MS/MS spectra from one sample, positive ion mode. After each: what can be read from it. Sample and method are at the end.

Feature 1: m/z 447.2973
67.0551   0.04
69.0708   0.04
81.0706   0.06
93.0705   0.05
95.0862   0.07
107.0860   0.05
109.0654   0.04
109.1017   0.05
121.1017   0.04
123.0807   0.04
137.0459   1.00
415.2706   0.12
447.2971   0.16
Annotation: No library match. Ranked ion formulas (unconfirmed): C24H39N4O4+ (score 0.11, explains 92%). By mass alone: 137.0459 C5H5N4O+, 107.0860 C8H11+, 95.0862 C7H11+, 81.0706 C6H9+. Elutes at 10.0 min.

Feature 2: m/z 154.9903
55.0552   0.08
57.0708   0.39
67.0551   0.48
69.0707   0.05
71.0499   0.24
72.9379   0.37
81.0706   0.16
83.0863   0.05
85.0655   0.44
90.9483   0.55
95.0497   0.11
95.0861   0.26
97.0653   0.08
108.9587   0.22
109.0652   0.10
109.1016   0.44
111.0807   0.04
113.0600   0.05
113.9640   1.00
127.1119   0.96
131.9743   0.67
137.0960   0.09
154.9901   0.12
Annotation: Reads as iron adduct ion (FeC4H7N2O+). A better scan would help confirm this. Confidence 0.94. Elutes at 10.0 min.

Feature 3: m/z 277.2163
55.0552   0.26 <C4H7+>
57.0708   0.38 <C4H9+>
67.0551   0.28 <C5H7+>
69.0707   0.27 <C5H9+>
79.0550   0.24 <C6H7+>
81.0706   0.41 <C6H9+>
93.0705   0.42 <C7H9+>
95.0861   0.44 <C7H11+>
107.0860   0.41 <C8H11+>
109.1016   0.39 <C8H13+>
119.0859   0.39 <C9H11+>
121.1015   0.52
123.0806   0.41
133.1012   0.34
135.1168   0.31 <C10H15+>
147.1169   0.27 <C11H15+>
149.0234   1.00
157.1012   0.27
161.0961   0.53 <C11H13O+>
171.1167   0.27
175.0754   0.24
175.1117   0.33 <C12H15O+>
189.1274   0.26 <C13H17O+>
203.1066   0.34
217.1223   0.49
217.1578   0.26
259.1696   0.33
277.2161   0.77 <C18H29O2+ (precursor)>
Annotation: Ion formula C18H29O2+; adduct and structure open. Confidence 0.99. Elutes at 10.1 min.

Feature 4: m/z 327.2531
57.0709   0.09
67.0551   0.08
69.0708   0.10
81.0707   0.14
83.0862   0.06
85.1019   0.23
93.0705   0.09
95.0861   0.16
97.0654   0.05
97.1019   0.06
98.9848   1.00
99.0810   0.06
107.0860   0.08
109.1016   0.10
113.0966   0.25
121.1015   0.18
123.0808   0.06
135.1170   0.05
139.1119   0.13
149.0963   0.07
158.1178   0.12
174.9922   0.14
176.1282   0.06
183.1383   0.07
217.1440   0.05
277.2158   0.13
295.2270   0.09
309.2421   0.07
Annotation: C19H35O4+; most likely C19H34O4 as [M+H]+. No structure assigned. Elutes at 10.1 min.

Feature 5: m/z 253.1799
69.0707   0.22 <C5H9+>
81.0706   0.16 <C6H9+>
83.0863   0.15 <C6H11+>
95.0861   0.21 <C7H11+>
98.9847   1.00
107.0860   0.22 <C8H11+>
109.1017   0.22 <C8H13+>
111.0809   0.12 <C7H11O+>
119.0859   0.18 <C9H11+>
121.1015   0.18
123.0807   0.15
125.0963   0.14 <C8H13O+>
133.1013   0.18
135.0806   0.14 <C9H11O+>
137.0961   0.16 <C9H13O+>
147.1169   0.13 <C11H15+>
175.1118   0.15 <C12H15O+>
175.1481   0.15 <C13H19+>
177.1275   0.14 <C12H17O+>
179.1068   0.13 <C11H15O2+>
193.1224   0.15 <C12H17O2+>
193.1587   0.14 <C13H21O+>
194.1537   0.17
198.0809   0.25
217.1587   0.14 <C15H21O+>
221.1171   0.19
235.1693   0.17 <C15H23O2+>
253.1795   0.16 <C15H25O3+ (precursor)>
Annotation: Ion formula C15H25O3+; adduct and structure open. Confidence 1.00. Elutes at 9.9 min.

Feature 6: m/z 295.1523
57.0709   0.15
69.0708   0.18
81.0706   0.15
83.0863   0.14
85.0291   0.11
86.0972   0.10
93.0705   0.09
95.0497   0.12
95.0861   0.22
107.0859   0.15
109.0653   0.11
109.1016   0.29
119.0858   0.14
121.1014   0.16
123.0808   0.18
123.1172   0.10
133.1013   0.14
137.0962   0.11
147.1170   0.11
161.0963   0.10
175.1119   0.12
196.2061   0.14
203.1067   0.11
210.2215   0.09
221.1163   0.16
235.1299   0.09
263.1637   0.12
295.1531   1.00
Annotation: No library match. Formula: undetermined. By mass alone: 147.1170 C11H15+, 123.1172 C9H15+, 119.0858 C9H11+, 109.1016 C8H13+, 109.0653 C7H9O+, 107.0859 C8H11+, 95.0861 C7H11+, 95.0497 C6H7O+, 93.0705 C7H9+, 86.0972 C5H12N+, 85.0291 C4H5O2+, 83.0863 C6H11+, 81.0706 C6H9+, 69.0708 C5H9+. Commonly read as 86.0972 (leucine or isoleucine immonium), though other structures fit. Elutes at 9.9 min.

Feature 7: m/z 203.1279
55.0552   0.23 <C4H7+>
69.0708   0.21 <C5H9+>
83.0863   1.00 <C6H11+>
93.0706   0.10 <C7H9+>
95.0862   0.12 <C7H11+>
105.0704   0.12 <C8H9+>
107.0861   0.11 <C8H11+>
111.0809   0.65 <C7H11O+>
119.0859   0.19 <C9H11+>
133.1013   0.22
139.0755   0.25 <C8H11O2+>
143.0858   0.18
143.1068   0.14 <C8H15O2+>
145.0648   0.11
147.0806   0.11
147.1169   0.18
157.0859   0.26 <C8H13O3+>
157.1011   0.21
159.1170   0.11
160.0756   0.10
161.0961   0.21
161.1325   0.14
163.0754   0.12
175.0755   0.11
175.1118   0.24
185.0962   0.14
185.1323   0.13
189.1123   0.48 <C9H17O4+>
Annotation: Tentative composition C10H19O4+. Possibly formed in the source. Confidence 0.84. Elutes at 9.9 min.

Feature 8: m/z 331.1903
55.0551   0.10 <C4H7+>
57.0708   0.56 <C4H9+>
67.0551   0.18 <C5H7+>
69.0707   0.21 <C5H9+>
71.0864   0.48 <C5H11+>
81.0706   0.31 <C6H9+>
83.0863   0.25 <C6H11+>
85.1019   0.31 <C6H13+>
93.0705   0.10 <C7H9+>
95.0861   0.47 <C7H11+>
97.1018   0.11 <C7H13+>
98.9847   1.00
107.0860   0.11 <C8H11+>
109.1016   0.28 <C8H13+>
111.0446   0.11 <C6H7O2+>
119.0858   0.11 <C9H11+>
121.1014   0.10
123.1172   0.14 <C9H15+>
157.1013   0.10 <C12H13+>
176.9892   0.09
211.1126   0.08 <C15H15O+>
239.2368   0.14
271.1335   0.09 <C17H19O3+>
271.1691   0.13 <C18H23O2+>
285.1851   0.11 <C19H25O2+>
313.1794   0.11
313.2734   0.34
331.1904   0.29 <C20H27O4+ (precursor)>
Annotation: Ion formula C20H27O4+; adduct and structure open. Confidence 1.00. Elutes at 10.0 min.

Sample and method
Source given for the study: environmental samples
This injection: method: laboratory 12; material: algae extract 15% in marine DOM; extract: PPL solid-phase extraction
Data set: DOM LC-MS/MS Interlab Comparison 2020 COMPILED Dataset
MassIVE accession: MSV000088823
